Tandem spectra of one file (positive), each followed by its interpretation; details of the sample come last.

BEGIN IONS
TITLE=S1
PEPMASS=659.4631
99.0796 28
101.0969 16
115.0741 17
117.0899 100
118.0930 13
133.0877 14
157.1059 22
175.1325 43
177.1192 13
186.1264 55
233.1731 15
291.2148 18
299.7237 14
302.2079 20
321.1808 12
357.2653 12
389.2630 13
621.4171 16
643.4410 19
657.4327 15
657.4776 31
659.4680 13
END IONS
Ion formula probably C36H65O10+. The selected precursor is its M+2 isotope peak. RT = 7.8 min

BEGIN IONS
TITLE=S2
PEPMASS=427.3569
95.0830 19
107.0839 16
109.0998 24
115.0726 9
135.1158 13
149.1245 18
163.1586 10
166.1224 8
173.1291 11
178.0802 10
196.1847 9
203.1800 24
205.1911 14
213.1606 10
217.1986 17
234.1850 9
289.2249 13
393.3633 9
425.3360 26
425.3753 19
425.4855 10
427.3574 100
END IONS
Peaks explained: 135.1158 C10H15+, 109.0998 C8H13+. Ion formula probably C29H47O2+. RT = 7.9 min

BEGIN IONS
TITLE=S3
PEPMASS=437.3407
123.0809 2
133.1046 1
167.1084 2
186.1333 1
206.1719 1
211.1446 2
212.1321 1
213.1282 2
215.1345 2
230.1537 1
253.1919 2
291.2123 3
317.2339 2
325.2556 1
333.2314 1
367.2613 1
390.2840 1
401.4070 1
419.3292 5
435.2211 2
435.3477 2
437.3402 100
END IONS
Fragments: 419.3292 C30H43O+, 367.2613 C25H35O2+, 123.0809 C8H11O+. Ion formula probably C30H45O2+. RT = 8.0 min

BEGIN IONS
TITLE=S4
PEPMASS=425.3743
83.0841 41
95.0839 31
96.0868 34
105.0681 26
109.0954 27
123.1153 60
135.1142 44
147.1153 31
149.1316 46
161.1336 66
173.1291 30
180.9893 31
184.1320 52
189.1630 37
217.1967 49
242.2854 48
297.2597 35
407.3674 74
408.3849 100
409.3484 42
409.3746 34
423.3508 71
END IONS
Small ions: 149.1316 C11H17+. RT = 7.8 min

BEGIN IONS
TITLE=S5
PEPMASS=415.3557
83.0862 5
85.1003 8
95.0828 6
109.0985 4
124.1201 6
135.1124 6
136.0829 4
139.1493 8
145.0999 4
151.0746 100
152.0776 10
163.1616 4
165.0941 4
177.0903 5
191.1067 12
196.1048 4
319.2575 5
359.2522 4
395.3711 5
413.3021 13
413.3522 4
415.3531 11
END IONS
Fragments: 191.1067 C12H15O2+, 177.0903 C11H13O2+, 151.0746 C9H11O2+, 85.1003 C6H13+. Ion formula probably C28H47O2+. RT = 7.8 min.
Candidates for C28H46O2 [M+H]+, with the chance of each: CC(=CCCC1(C)CCc2cc(O)c(C)c(C)c2O1)CCCC(C)CCCC(C)C, p=0.14; CC(=CCCC(C)CCCC1(C)CCc2cc(O)c(C)c(C)c2O1)CCCC(C)C, p=0.12; CC(C)=CCCC(C)CCCC(C)CCCC1(C)CCc2cc(O)c(C)c(C)c2O1, p=0.09; CC(=CCC1=C(C)C(=O)C(C)=CC1=O)CCCC(C)CCCC(C)CCCC(C)C, p=0.07; CC(=CCCC1(C)CCc2c(C)c(O)cc(C)c2O1)CCCC(C)CCCC(C)C, p=0.05; not listed, p=0.53

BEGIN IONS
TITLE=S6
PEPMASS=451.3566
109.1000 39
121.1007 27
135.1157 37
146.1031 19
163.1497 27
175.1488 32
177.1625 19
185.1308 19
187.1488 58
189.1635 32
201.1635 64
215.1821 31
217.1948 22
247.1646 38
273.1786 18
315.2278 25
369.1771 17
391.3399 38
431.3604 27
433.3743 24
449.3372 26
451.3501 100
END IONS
Small ions: 135.1157 C10H15+, 121.1007 C9H13+, 109.1000 C8H13+. RT = 7.9 min

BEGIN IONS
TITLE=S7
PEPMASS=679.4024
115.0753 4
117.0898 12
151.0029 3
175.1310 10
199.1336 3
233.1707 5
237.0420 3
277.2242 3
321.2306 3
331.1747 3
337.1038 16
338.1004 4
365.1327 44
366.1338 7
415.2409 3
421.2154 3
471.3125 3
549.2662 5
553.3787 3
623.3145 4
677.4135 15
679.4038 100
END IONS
Ion formula probably C37H59O11+. This scan alone may not settle the call. RT = 8.0 min

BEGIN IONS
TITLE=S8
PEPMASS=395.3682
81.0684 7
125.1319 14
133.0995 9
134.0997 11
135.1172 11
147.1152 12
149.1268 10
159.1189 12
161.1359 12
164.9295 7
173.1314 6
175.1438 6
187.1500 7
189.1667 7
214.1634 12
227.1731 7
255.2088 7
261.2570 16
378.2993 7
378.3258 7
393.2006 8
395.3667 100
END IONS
Ion formula probably C29H47+. This scan alone may not settle the call. RT = 7.8 min

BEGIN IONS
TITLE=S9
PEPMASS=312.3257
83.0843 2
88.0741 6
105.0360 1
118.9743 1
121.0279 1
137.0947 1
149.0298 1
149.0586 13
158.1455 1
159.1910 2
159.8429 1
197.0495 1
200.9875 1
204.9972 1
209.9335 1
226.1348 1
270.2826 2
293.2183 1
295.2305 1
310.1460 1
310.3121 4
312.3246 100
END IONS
Composition C20H42NO+; not identified further. This scan alone may not settle the call. RT = 8.0 min

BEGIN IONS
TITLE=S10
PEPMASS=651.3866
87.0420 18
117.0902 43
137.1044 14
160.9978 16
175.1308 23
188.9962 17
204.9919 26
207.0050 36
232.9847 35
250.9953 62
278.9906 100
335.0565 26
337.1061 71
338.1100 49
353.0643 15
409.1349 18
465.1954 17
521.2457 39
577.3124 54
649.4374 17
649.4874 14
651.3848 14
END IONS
Ion formula probably C39H55O8+. This scan alone may not settle the call. RT = 7.9 min

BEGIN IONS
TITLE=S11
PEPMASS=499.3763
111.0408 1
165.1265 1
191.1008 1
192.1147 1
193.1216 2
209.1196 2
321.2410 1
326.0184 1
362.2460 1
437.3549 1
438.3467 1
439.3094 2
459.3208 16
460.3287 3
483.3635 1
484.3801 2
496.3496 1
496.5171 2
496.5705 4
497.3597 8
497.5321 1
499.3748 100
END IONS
Ion formula probably C32H51O4+. This scan alone may not settle the call. RT = 8.0 min

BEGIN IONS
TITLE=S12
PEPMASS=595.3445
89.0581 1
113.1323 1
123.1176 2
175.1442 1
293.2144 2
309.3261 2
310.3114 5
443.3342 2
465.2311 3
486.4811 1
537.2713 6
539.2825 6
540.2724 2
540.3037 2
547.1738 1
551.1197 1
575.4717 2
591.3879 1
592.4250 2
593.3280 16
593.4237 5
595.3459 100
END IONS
Ion formula probably C30H52NaO10+. This ion alone may not settle the call. RT = 7.9 min

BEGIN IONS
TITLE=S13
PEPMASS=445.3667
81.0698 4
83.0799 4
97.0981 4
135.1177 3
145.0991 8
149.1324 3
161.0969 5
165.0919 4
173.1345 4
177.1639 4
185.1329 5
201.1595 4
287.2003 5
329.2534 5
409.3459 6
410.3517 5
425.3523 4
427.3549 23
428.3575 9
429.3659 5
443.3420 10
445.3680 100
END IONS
Fragments: 427.3549 C29H47O2+, 409.3459 C29H45O+, 287.2003 C19H27O2+. Composition C29H49O3+; not identified further. RT = 7.9 min

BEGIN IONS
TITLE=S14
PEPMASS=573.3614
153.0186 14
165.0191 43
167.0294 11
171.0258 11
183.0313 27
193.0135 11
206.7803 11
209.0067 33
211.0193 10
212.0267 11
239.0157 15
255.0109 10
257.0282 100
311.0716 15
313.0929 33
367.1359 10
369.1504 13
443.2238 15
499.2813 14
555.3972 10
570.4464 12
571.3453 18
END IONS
Ion formula probably C30H53O10+. This scan alone may not settle the call. RT = 7.9 min

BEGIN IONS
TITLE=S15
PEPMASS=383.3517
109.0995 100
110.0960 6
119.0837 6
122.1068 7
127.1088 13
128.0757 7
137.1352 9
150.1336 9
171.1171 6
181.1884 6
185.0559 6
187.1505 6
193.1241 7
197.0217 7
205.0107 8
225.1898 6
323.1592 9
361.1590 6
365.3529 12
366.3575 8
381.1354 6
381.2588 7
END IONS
Composition C24H47O3+; not identified further. This scan alone may not settle the call. Much of the strong signal is not assigned to this ion. RT = 7.8 min

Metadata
Organism: Homo sapiens
Instrument: maXis
Material: feces
Data set: Danone fermentation study
